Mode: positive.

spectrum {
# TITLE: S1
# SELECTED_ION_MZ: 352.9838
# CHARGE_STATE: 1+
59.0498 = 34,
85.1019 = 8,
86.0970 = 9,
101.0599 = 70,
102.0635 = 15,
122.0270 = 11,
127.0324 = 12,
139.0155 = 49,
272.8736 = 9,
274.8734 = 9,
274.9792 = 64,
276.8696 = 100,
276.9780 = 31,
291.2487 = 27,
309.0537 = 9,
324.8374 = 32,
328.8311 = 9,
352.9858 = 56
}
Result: Small ions: 101.0599 C5H9O2+, 86.0970 C5H12N+, 85.1019 C6H13+, 59.0498 C3H7O+. No confident formula. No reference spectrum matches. Observed at 7.5 min.

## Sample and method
Species: Bathymodiolus childressi
MS platform: Q Exactive
Preparation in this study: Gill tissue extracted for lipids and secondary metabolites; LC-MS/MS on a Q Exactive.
Material: gill tissue
Project: Bathymodiolus comp
Tags: metabolomics
MassIVE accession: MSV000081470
